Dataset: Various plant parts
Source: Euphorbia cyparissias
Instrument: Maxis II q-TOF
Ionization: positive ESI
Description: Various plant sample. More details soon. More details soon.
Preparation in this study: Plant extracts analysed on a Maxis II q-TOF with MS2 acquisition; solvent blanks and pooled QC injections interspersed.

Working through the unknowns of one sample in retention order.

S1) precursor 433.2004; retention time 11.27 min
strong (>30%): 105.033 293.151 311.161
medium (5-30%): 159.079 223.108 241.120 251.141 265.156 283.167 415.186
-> The ion is C27H29O5+. This scan alone may not settle the call.

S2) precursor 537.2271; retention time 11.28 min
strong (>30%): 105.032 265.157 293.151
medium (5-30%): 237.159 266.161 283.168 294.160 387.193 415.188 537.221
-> Ion formula probably C34H33O6+. (p = 0.58).
Fragment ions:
  105.032 C7H5O+
  265.157 C19H21O+
  283.168 C19H23O2+
  387.193 C26H27O3+
  415.188 C27H27O4+
  537.221 C34H33O6+ (precursor)

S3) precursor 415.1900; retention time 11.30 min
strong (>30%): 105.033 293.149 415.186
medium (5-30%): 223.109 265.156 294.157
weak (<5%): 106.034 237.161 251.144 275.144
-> Ranked ion formulas (unconfirmed): C19H31N2O6S+ (83% of fragment height).

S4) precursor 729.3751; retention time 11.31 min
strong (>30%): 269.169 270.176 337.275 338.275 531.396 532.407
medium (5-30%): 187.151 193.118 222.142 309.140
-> The ion is C42H53N2O9+. Another ion of the same compound would help confirm this. (p = 0.90).
Fragment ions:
  193.118 C7H17N2O4+
  269.169 C10H25N2O6+
  309.140 C22H17N2+
  337.275 C21H37O3+
  532.407 C40H52+•

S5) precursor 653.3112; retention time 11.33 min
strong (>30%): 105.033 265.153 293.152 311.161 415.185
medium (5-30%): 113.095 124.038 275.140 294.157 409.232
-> Ion formula probably C40H45O8+. (p = 0.81).
Fragment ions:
  105.033 C7H5O+
  113.095 C7H13O+
  293.152 C20H21O2+

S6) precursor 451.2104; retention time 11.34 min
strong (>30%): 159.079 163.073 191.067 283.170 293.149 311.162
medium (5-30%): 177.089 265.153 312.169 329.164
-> Unknown.

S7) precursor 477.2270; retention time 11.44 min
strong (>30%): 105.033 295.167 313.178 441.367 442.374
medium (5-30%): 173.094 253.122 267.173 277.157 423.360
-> Ion formula probably C29H33O6+. (p = 0.84).
Fragment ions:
  105.033 C7H5O+
  253.122 C17H17O2+
  267.173 C19H23O+
  277.157 C20H21O+
  295.167 C20H23O2+
  313.178 C20H25O3+

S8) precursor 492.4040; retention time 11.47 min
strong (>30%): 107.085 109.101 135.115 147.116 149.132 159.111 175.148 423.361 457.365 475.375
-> Ion formula probably C30H54NO4+. (p = 0.60).
Fragment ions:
  107.085 C8H11+
  109.101 C8H13+
  147.116 C11H15+
  149.132 C11H17+
  175.148 C13H19+
  457.365 C30H49O3+ (H2O + NH3 lost)
  475.375 C30H51O4+ (NH3 lost)

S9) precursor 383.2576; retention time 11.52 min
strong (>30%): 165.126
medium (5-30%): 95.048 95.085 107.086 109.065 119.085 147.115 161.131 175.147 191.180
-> The ion is C25H35O3+.

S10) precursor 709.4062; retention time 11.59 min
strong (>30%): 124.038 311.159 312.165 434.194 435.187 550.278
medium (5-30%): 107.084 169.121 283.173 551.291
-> Unassigned.

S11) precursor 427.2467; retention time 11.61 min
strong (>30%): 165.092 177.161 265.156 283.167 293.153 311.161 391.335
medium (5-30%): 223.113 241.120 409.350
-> Unassigned.

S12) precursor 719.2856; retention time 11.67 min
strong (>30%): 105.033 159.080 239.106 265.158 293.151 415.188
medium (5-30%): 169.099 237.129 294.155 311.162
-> Ion formula probably C43H43O10+. (p = 0.51).
Fragment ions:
  105.033 C7H5O+
  159.080 C11H11O+
  237.129 C17H17O+
  239.106 C16H15O2+
  265.158 C19H21O+
  293.151 C20H21O2+
  311.162 C20H23O3+
  415.188 C27H27O4+

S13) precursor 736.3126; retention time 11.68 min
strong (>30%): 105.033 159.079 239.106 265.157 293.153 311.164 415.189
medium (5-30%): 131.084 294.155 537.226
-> Ion C43H46NO10+, likely [M+NH4]+ of C43H42O10; structure open. (p = 0.85).
Fragment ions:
  105.033 C7H5O+
  131.084 C10H11+
  159.079 C11H11O+
  239.106 C16H15O2+
  265.157 C19H21O+
  293.153 C20H21O2+
  311.164 C20H23O3+
  415.189 C27H27O4+
  537.226 C34H33O6+

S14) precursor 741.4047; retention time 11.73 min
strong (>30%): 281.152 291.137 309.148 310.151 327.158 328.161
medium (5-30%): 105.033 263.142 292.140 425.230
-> Ion formula probably C41H58NO11+. The selected precursor is its M+1 isotope peak. (p = 0.87)

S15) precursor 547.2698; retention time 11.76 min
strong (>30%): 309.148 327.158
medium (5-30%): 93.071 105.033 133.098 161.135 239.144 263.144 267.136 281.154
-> No annotation.

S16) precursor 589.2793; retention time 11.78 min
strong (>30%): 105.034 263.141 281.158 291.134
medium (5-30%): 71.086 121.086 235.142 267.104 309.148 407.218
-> Fragments with one fitting formula: 121.086 C5H13O3+, 71.086 C5H11+.

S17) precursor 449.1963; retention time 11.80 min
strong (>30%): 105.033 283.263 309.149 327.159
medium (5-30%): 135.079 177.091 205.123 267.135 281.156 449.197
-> Ion formula probably C27H29O6+. (p = 0.88).
Fragment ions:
  105.033 C7H5O+
  135.079 C9H11O+
  177.091 C11H13O2+
  205.123 C13H17O2+
  309.149 C20H21O3+
  327.159 C20H23O4+
  449.197 C27H29O6+ (precursor)
Chance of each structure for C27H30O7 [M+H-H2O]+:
  C=C1C(=O)C23C(OC(=O)c4ccccc4)C1CCC2C12COC3(O)C(O)C1C(C)(C)CCC2=O 19%
  C=C1C(=O)C23C(=O)OC4CCC(C)(C)C5C(O)OCC45C2CCC1C3OC(=O)c1ccccc1 7%
  none of these 74%

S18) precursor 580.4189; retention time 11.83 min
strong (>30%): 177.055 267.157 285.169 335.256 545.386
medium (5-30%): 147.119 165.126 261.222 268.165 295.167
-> Ion formula probably C33H58NO7+. (p = 0.72).
Fragment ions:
  165.126 C11H17O+
  177.055 C10H9O3+
  261.222 C18H29O+
  267.157 C15H23O4+
  268.165 C15H24O4+•
  285.169 C15H25O5+
  335.256 C21H35O3+
  545.386 C33H53O6+ (H2O + NH3 lost)

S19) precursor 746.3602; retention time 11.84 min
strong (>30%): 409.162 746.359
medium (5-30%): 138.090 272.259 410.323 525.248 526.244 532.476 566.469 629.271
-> Unassigned.

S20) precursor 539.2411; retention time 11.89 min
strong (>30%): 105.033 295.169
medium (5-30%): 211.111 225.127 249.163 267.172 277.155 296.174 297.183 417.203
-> Ion formula probably C34H35O6+. (p = 0.58).
Fragment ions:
  105.033 C7H5O+
  211.111 C15H15O+
  225.127 C16H17O+
  249.163 C19H21+
  267.172 C19H23O+
  295.169 C20H23O2+
  297.183 C20H25O2+
  417.203 C27H29O4+
Chance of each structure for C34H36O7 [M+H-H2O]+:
  Ingenol 3,20-dibenzoate, CC1=CC23C(=O)C(C=C(COC(=O)c4ccccc4)C(O)C2(O)C1OC(=O)c1ccccc1)C1C(CC3C)C1(C)C 30%
  none of these 70%

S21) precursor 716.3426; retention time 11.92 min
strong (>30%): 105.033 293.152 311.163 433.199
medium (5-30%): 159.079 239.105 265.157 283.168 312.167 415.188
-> Ranked ion formulas (unconfirmed): C41H50NO10+ (93% of fragment height).

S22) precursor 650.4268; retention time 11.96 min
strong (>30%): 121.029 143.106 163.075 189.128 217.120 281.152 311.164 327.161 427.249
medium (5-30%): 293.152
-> Unknown.

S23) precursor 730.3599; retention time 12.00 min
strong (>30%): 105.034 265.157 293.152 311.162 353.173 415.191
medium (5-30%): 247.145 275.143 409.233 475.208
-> Ion formula probably C42H52NO10+. (p = 0.51).
Fragment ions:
  105.034 C7H5O+
  265.157 C19H21O+
  275.143 C20H19O+
  293.152 C20H21O2+
  311.162 C20H23O3+
  353.173 C22H25O4+
  415.191 C27H27O4+
  475.208 C29H31O6+

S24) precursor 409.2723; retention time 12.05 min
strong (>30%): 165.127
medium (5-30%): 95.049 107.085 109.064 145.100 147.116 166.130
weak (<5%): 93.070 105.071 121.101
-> Ion formula probably C27H37O3+. (p = 0.78).
Fragment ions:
  93.070 C7H9+
  95.049 C6H7O+
  107.085 C8H11+
  109.064 C7H9O+
  121.101 C9H13+
  145.100 C11H13+
  147.116 C11H15+
  165.127 C11H17O+

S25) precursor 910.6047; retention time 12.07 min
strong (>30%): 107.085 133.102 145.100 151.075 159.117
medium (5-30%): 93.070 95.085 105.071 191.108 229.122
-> Fragments with one fitting formula: 159.117 C12H15+, 133.102 C10H13+, 107.085 C8H11+, 105.071 C8H9+, 95.085 C7H11+, 93.070 C7H9+.

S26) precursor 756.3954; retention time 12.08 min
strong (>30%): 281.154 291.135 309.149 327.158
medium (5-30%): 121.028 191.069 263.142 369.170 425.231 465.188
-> Ion formula probably C41H58NO12+. (p = 0.60).
Fragment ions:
  121.028 C7H5O2+
  191.069 C11H11O3+
  263.142 C19H19O+
  281.154 C19H21O2+
  309.149 C20H21O3+
  327.158 C20H23O4+
  369.170 C22H25O5+
  425.231 C26H33O5+
  465.188 C27H29O7+

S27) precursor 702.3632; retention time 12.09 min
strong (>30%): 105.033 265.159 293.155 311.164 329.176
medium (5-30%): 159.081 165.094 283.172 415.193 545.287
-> Ion formula probably C39H53NNaO9+. Another ion of the same compound would help confirm this. (p = 0.62).
Fragment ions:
  105.033 C7H5O+
  159.081 C11H11O+
  265.159 C19H21O+
  293.155 C20H21O2+
  329.176 C20H25O4+

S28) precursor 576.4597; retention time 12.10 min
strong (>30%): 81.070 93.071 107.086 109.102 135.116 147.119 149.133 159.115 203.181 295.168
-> Fragments with one fitting formula: 149.133 C11H17+, 109.102 C8H13+, 107.086 C8H11+, 93.071 C7H9+, 81.070 C6H9+.

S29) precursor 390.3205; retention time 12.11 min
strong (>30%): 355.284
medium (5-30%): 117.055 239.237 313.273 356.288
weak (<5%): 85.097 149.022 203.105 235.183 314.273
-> Ion formula probably C21H44NO5+.
Fragment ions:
  117.055 C5H9O3+
  239.237 C16H31O+
  313.273 C19H37O3+ (C2H7NO2 lost)
  355.284 C21H39O4+ (H2O + NH3 lost)

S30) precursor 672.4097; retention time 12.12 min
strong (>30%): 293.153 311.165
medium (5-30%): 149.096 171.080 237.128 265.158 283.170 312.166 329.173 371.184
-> Ranked ion formulas (unconfirmed): C38H58NO9+ (90% of fragment height).
